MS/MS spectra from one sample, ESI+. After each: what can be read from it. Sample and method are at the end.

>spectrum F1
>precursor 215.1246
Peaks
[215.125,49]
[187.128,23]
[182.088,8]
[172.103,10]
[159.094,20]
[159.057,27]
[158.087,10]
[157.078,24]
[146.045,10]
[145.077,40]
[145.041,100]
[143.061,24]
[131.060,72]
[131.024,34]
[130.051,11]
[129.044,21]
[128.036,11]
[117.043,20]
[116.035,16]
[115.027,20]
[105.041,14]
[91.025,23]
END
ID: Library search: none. Formula: undetermined. Elutes at 4.0 min.

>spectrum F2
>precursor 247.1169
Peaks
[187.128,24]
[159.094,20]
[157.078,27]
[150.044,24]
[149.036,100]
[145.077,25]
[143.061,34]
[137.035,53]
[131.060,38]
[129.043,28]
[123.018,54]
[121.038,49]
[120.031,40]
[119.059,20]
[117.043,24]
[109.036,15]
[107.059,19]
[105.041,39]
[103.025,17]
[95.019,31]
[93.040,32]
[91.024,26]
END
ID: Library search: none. Formula: undetermined. Fragments with one fitting formula: 131.060 C8H7N2+, 123.018 C5H3N2O2+. Elutes at 4.3 min.

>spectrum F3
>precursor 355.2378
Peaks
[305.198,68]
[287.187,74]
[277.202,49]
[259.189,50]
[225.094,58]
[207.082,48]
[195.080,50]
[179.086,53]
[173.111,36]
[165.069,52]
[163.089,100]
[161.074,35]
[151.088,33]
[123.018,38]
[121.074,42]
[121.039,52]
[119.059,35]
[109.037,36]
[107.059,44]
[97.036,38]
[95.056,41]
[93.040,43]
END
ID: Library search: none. Formula: undetermined. Elutes at 4.1 min.

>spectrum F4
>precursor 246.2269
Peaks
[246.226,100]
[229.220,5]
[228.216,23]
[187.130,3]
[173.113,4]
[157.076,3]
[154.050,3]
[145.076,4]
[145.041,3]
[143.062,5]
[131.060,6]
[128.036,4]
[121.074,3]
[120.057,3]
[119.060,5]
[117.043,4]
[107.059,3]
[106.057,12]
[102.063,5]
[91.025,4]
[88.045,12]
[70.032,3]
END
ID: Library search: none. Formula: undetermined. Precursor loses H2O to 228.216. Elutes at 3.8 min.

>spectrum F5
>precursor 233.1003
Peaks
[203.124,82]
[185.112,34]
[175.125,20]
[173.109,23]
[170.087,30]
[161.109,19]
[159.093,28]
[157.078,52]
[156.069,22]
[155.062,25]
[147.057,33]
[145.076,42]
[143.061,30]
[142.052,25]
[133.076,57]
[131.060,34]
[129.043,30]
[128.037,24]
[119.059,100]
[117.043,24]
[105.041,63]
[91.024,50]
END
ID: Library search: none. Formula: undetermined. Fragments with one fitting formula: 133.076 C8H9N2+. Elutes at 3.8 min.

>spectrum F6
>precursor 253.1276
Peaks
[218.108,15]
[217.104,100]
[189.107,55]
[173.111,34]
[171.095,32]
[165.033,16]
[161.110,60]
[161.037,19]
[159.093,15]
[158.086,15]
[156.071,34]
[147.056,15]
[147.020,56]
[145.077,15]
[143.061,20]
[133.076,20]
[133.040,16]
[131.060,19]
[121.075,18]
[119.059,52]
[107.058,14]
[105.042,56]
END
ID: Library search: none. Formula: undetermined. Fragments with one fitting formula: 131.060 C8H7N2+. Elutes at 3.6 min.

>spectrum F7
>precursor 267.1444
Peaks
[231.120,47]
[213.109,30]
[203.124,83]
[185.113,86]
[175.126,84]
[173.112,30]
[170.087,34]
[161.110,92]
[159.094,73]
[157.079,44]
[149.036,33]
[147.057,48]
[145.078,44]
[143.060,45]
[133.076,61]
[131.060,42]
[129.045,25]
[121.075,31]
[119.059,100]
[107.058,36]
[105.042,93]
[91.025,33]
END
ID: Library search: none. Formula: undetermined. Fragments with one fitting formula: 133.076 C8H9N2+, 131.060 C8H7N2+. Elutes at 3.8 min.

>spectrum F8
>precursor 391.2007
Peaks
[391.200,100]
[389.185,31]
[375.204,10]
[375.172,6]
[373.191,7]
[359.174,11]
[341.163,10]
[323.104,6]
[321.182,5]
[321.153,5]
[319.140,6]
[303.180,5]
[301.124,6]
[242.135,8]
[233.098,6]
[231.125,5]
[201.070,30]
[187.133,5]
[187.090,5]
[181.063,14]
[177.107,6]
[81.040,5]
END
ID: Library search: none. Formula: undetermined. Precursor loses CH4O to 359.174. Elutes at 4.2 min.

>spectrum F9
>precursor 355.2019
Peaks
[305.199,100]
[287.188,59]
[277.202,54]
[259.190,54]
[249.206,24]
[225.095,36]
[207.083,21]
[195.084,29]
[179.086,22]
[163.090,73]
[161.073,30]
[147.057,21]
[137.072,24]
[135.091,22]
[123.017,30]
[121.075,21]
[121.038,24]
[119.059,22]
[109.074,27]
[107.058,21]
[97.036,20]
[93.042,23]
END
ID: Ion formula probably C21H27N2O3+. Elutes at 4.1 min.

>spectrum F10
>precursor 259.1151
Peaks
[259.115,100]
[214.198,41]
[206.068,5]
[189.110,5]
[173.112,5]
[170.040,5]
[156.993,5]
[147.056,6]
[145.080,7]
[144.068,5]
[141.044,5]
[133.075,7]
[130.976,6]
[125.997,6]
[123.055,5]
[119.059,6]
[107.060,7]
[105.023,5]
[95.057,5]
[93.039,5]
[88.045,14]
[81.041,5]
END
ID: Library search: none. Formula: undetermined. Fragments with one fitting formula: 107.060 C6H7N2+. Elutes at 3.8 min.

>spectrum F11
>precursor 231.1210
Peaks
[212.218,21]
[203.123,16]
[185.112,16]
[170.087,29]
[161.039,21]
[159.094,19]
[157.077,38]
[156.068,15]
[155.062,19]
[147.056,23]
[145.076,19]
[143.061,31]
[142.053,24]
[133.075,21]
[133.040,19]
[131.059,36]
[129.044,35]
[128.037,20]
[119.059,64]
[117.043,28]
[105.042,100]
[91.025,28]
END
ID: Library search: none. Formula: undetermined. Fragments with one fitting formula: 133.075 C8H9N2+. Elutes at 4.2 min.

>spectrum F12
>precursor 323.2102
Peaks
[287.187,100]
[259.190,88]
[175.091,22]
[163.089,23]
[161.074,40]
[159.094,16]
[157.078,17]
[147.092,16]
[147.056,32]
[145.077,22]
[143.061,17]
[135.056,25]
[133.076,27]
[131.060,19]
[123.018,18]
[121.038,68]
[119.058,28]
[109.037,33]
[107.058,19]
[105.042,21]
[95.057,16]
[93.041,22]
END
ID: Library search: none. Formula: undetermined. Fragments with one fitting formula: 133.076 C8H9N2+, 131.060 C8H7N2+, 123.018 C5H3N2O2+. Elutes at 4.1 min.

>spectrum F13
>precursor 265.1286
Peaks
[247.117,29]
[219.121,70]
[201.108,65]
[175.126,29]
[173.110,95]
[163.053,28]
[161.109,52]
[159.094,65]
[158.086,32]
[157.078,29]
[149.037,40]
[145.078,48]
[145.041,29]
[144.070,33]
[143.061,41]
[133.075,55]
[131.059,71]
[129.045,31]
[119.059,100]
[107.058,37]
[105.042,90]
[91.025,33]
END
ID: Ion formula probably C12H17N4O3+. This scan alone may not settle the call. Some main peaks are unassigned, so the spectrum may be mixed. Elutes at 3.8 min.

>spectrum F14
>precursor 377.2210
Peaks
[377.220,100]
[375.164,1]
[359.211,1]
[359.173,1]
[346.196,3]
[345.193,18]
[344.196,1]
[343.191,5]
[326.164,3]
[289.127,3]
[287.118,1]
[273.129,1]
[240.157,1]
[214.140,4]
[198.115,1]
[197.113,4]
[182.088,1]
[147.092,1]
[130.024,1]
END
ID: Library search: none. Ranked ion formulas (unconfirmed): C17H34N2O5P+ (51% of fragment height). The first would be C17H33N2O5P as [M+H]+. If C17H34N2O5P+: fragments: 359.211 C17H32N2O4P+, 345.193 C16H30N2O4P+, 147.092 C9H11N2+. Precursor loses CH4O to 345.193. Elutes at 4.1 min.

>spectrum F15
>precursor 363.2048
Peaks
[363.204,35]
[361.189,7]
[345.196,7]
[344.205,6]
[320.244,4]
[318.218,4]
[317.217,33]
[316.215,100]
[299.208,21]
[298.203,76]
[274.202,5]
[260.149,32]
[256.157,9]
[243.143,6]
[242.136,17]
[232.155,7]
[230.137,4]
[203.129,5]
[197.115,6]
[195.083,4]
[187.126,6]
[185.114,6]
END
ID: C21H28N2NaO2+; most likely C21H28N2O2 as [M+Na]+. No structure assigned. This ion alone may not settle the call. Elutes at 4.1 min.
Peaks:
363.204 C21H28N2NaO2+ precursor
298.203 C19H26N2O+•
260.149 C13H21N2NaO2+•

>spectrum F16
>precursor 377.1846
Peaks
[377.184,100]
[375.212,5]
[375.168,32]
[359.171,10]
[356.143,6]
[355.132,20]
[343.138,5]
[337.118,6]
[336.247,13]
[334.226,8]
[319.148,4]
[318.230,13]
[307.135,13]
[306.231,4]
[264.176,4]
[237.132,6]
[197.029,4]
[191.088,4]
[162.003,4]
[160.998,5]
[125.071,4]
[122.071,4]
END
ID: Ion formula probably C21H26N2NaO3+. This ion alone may not settle the call. Elutes at 3.9 min.

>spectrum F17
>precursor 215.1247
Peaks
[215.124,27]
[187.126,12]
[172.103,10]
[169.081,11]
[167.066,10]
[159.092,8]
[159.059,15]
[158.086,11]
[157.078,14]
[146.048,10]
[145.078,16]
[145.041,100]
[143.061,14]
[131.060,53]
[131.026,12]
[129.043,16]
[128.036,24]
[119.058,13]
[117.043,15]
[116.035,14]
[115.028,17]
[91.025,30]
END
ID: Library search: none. Formula: undetermined. Precursor loses C2H6O to 169.081. Elutes at 4.6 min.

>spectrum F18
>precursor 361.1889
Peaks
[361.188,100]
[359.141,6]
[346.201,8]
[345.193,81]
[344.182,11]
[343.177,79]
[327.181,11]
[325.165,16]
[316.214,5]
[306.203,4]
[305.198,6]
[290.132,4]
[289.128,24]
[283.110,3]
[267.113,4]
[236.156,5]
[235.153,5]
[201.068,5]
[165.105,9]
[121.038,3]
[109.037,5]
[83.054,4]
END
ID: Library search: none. Ranked ion formulas (unconfirmed): C18H25N4O4+ (60% of fragment height). Precursor loses H2O to 343.177. Elutes at 4.4 min.

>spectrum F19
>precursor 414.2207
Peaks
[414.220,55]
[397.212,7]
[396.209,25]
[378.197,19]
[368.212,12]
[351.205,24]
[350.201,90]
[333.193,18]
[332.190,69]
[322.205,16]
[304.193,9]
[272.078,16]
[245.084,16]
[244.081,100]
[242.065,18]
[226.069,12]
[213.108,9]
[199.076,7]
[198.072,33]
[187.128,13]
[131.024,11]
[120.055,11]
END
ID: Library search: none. Formula: undetermined. Precursor loses H2O to 396.209. Elutes at 3.6 min.

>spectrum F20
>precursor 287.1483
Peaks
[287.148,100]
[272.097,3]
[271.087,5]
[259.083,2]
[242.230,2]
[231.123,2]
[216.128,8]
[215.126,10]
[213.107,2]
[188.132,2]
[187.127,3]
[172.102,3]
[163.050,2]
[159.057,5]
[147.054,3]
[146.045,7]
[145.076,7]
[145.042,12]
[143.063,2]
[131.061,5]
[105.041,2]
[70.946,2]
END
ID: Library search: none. Formula: undetermined. Fragments with one fitting formula: 145.076 C9H9N2+, 131.061 C8H7N2+. Elutes at 4.5 min.

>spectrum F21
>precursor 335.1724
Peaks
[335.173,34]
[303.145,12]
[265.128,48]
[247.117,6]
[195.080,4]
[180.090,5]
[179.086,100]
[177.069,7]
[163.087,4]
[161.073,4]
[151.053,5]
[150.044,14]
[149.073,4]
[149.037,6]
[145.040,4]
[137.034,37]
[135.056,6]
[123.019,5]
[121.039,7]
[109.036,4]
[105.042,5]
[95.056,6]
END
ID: Ion formula probably C16H23N4O4+. Elutes at 4.3 min.
Peaks:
335.173 C16H23N4O4+ precursor
303.145 C15H19N4O3+ loss of CH4O
195.080 C14H11O+
179.086 C14H11+
163.087 C9H11N2O+
145.040 C8H5N2O+
137.034 C6H5N2O2+
135.056 C7H7N2O+
123.019 C5H3N2O2+
121.039 C6H5N2O+

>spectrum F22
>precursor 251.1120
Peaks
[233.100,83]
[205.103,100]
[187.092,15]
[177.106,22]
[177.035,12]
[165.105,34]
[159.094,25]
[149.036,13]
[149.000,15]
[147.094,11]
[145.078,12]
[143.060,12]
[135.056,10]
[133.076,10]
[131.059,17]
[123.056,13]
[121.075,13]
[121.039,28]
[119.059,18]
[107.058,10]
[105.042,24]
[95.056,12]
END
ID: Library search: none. Formula: undetermined. Precursor loses H2O to 233.100. Fragments with one fitting formula: 143.060 C9H7N2+, 133.076 C8H9N2+, 123.056 C6H7N2O+. Elutes at 3.8 min.

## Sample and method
Study organism: Several mushrooms species
Instrument: impact HD
Extract: methanol
Material: mushroom fruiting body tissue
Setting: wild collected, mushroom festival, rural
Study: Mount Pisgah Mushrooms 2019 Samples
Tags: Mushrooms, Mount Pisgah
